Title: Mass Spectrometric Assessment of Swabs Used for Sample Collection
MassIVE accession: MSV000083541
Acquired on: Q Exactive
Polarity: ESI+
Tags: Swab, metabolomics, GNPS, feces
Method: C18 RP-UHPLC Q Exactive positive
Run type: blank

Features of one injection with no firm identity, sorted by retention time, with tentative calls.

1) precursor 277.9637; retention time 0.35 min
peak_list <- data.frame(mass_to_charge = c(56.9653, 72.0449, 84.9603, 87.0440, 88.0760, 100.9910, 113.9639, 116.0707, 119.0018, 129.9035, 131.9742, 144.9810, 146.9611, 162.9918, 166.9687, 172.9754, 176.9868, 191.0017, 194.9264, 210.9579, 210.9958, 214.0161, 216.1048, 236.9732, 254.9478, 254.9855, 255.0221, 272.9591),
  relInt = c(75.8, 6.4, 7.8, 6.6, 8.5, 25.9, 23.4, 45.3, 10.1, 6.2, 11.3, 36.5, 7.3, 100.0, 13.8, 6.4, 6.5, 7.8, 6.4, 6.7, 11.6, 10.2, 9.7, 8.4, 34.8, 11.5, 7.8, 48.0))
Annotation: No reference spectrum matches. No formula scored well. Low-mass fragments fit 72.0449 C3H6NO+.

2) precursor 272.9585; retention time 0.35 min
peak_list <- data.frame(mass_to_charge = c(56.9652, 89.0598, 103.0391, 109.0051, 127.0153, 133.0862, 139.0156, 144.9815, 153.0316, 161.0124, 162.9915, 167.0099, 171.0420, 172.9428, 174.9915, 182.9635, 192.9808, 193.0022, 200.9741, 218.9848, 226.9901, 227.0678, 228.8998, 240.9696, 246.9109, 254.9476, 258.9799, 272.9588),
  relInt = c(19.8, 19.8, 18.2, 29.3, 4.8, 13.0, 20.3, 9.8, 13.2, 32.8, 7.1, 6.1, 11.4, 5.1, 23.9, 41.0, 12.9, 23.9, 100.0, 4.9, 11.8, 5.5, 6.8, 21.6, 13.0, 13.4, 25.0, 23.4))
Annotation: Likely calcium adduct ion: CaC4H9O9S+.

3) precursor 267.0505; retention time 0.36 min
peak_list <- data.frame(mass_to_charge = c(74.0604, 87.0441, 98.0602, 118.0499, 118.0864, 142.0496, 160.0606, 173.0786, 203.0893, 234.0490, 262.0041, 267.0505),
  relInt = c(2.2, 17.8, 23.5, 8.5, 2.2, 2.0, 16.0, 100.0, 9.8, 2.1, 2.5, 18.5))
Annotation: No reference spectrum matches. No formula scored well. Low-mass fragments fit 118.0499 C4H8NO3+, 87.0441 C4H7O2+.

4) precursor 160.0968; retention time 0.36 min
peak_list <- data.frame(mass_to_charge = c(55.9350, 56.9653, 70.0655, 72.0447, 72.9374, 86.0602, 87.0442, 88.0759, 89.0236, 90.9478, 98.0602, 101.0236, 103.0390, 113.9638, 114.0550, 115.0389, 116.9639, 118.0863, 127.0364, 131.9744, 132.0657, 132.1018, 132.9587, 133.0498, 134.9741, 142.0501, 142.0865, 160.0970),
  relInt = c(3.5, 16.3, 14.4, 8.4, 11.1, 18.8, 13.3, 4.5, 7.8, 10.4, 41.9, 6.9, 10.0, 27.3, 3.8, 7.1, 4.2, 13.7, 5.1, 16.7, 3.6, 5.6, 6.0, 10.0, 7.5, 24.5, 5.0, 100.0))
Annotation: Ion C7H14NO3+, likely [M+H]+ of C7H13NO3; structure open.
Peaks: 70.0655: C4H8N+ | 72.0447: C3H6NO+ | 86.0602: C4H8NO+ | 87.0442: C4H7O2+ | 88.0759: C4H10NO+ | 89.0236: C3H5O3+ | 98.0602: C5H8NO+ | 101.0236: C4H5O3+ | 103.0390: C4H7O3+ | 114.0550: C5H8NO2+ | 115.0389: C5H7O3+ | 118.0863: C5H12NO2+ | 132.0657: C5H10NO3+ | 132.1018: C6H14NO2+ | 142.0865: C7H12NO2+ | 160.0970: C7H14NO3+ (precursor)

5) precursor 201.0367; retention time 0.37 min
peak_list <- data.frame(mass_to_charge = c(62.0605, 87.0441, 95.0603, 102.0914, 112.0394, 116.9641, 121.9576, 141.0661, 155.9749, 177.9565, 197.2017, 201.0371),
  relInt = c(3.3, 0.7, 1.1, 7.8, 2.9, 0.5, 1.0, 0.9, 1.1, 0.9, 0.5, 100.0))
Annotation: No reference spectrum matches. No formula scored well. Low-mass fragments fit 87.0441 C4H7O2+.

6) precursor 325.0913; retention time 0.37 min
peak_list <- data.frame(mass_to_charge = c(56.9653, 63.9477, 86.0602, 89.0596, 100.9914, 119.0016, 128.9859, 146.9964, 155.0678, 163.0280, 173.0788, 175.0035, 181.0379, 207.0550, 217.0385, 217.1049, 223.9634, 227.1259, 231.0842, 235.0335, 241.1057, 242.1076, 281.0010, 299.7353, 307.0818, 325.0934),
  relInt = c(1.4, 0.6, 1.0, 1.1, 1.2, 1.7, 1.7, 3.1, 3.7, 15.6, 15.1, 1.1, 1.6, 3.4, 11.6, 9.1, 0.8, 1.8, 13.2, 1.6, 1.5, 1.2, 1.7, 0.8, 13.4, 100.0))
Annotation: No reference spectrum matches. No formula scored well. Neutral losses: H2O to 307.0818. Low-mass fragments fit 89.0596 C4H9O2+, 86.0602 C4H8NO+.

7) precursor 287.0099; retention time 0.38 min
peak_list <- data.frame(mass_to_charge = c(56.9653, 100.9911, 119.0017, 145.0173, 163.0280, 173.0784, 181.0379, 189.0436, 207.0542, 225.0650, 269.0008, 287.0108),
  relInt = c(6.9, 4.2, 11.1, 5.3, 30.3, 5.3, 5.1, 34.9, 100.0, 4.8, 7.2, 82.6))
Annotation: Reads as metal adduct ion.

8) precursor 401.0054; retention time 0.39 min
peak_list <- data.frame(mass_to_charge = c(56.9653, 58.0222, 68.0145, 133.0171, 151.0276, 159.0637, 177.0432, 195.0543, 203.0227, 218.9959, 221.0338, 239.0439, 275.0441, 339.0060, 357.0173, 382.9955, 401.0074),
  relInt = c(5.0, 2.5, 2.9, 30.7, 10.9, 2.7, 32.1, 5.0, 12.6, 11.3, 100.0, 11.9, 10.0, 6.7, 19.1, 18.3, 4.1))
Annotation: Reads as metal adduct ion.

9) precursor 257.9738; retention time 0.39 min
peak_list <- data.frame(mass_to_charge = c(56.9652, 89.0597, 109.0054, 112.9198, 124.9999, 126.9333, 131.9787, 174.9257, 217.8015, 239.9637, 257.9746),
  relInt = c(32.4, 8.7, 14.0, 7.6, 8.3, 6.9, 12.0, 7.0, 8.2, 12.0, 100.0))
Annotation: Likely calcium adduct ion: CaC7H8NO5S+.

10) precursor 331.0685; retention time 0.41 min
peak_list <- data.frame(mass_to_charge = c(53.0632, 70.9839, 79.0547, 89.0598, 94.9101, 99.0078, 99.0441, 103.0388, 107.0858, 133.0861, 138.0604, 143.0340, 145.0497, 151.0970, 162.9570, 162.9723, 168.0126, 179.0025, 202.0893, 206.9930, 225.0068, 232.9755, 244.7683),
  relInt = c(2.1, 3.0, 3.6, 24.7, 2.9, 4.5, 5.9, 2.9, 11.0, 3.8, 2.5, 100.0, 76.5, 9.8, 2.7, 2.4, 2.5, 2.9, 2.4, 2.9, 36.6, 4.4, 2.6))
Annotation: Ion C10H19O10S+, likely [M+H]+ of C10H18O10S; structure open.
Ranked candidates for C10H18O10S [M+H]+: O=C(CC(C(=O)O)S(=O)(=O)O)OCCOCCOCCO, p=0.26 | O=C(O)CC(C(=O)OCCOCCOCCO)S(=O)(=O)O (in silico), p=0.13 | other, p=0.61
Peaks: 89.0598: C4H9O2+ | 99.0078: C4H3O3+ | 99.0441: C5H7O2+ | 107.0858: C8H11+ | 143.0340: C6H7O4+ | 145.0497: C6H9O4+ | 151.0970: C6H15O4+ | 225.0068: C6H9O7S+ | 232.9755: C7H5O7S+

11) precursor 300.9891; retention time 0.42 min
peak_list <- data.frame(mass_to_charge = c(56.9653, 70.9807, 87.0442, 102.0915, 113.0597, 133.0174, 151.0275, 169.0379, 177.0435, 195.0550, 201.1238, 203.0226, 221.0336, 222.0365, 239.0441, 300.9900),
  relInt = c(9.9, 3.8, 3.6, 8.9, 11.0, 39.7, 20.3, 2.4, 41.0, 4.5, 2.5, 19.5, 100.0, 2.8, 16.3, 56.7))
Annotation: Likely calcium adduct ion: CaC6H13O9S+.

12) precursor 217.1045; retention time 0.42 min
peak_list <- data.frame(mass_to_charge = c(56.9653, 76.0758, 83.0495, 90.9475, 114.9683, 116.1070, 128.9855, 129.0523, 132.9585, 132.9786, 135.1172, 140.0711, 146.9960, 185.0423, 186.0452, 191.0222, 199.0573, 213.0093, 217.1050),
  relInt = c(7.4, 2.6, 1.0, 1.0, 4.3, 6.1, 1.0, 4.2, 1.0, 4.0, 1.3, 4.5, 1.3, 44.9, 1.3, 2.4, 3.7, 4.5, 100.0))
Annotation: Tentative composition C8H18NaO5+.

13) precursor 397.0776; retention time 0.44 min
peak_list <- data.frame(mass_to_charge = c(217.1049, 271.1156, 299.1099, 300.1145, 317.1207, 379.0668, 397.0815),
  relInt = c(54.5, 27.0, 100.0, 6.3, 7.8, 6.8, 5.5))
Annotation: Tentative composition C12H22NaO11S+.
Ranked candidates for C12H22O11S [M+Na]+: O=C(O)CC(C(=O)OCCOCCOCCOCCO)S(=O)(=O)O (in silico), p=0.10 | other, p=0.90
Peaks: 217.1049: C8H18NaO5+ | 271.1156: C11H20NaO6+ | 299.1099: C12H20NaO7+ | 317.1207: C12H22NaO8+ | 379.0668: C12H20NaO10S+ | 397.0815: C12H22NaO11S+ (precursor)

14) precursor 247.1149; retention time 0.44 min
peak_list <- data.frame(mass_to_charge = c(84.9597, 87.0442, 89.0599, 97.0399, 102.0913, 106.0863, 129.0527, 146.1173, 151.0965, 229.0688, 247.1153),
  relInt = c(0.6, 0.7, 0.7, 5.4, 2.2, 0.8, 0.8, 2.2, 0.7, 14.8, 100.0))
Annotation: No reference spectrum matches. No formula scored well. Low-mass fragments fit 106.0863 C4H12NO2+, 97.0399 C4H5N2O+, 89.0599 C4H9O2+.

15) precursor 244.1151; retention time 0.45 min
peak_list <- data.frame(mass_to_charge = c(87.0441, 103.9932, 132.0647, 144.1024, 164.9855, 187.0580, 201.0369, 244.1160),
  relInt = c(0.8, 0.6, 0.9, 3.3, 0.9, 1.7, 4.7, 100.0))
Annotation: Tentative composition C9H19NNaO5+. Another ion of the same compound would help confirm this.
Peaks: 87.0441: C4H7O2+ | 132.0647: C5H10NO3+ | 144.1024: C7H14NO2+ | 187.0580: C6H12NaO5+ | 244.1160: C9H19NNaO5+ (precursor)

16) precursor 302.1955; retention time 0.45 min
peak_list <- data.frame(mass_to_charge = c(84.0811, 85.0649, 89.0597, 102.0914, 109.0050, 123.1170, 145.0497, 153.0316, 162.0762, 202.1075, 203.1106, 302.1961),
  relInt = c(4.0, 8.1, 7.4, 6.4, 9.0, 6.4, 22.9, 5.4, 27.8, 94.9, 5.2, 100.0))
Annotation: [M+H]+ of C15H27NO5, probably CC1(C)CC(O)CC(C)(C)N1CCOC(=O)CCC(=O)O.
Ranked candidates for C15H27NO5 [M+H]+: CC1(C)CC(O)CC(C)(C)N1CCOC(=O)CCC(=O)O, p=0.73 | other, p=0.27
Peaks: 84.0811: C5H10N+ tetrahydropyridinium (piperidine type) | 85.0649: C5H9O+ | 89.0597: C4H9O2+ | 102.0914: C5H12NO+ | 123.1170: C9H15+ | 145.0497: C6H9O4+ (*CCOC(=O)CCC(=O)O) | 162.0762: C6H12NO4+ | 202.1075: C9H16NO4+ | 302.1961: C15H28NO5+ (precursor)

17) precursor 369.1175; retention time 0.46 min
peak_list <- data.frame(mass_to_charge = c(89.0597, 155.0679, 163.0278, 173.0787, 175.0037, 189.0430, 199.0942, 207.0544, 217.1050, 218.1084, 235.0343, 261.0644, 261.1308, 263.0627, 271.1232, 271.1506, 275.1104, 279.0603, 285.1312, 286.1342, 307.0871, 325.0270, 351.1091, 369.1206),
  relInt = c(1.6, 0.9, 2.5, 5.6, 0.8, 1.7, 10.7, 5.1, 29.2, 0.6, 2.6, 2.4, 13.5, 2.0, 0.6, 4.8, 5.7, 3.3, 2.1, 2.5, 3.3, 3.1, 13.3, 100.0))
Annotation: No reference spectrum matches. No formula scored well. Neutral losses: H2O to 351.1091. Low-mass fragments fit 89.0597 C4H9O2+.

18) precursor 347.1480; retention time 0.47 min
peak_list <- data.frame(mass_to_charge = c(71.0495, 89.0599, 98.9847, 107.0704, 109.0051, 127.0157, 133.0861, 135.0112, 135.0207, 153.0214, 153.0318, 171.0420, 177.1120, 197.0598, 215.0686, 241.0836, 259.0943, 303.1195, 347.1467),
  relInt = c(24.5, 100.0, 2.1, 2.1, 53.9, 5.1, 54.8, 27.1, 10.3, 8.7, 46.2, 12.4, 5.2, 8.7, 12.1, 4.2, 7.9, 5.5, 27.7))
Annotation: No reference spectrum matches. No formula scored well. Low-mass fragments fit 89.0599 C4H9O2+, 71.0495 C4H7O+. Often a marker: 89.0599 (polyethylene glycol unit); isomers are possible.

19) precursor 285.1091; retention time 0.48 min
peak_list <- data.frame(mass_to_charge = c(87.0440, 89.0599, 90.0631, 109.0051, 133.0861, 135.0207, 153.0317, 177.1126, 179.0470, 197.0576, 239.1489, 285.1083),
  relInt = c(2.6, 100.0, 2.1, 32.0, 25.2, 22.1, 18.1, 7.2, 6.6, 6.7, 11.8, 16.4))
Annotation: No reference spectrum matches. Formula candidates: C10H22O7P+ 0.46; C15H18NaO4+ 0.12. Low-mass fragments fit 89.0599 C4H9O2+. Often a marker: 89.0599 (polyethylene glycol unit); isomers are possible.
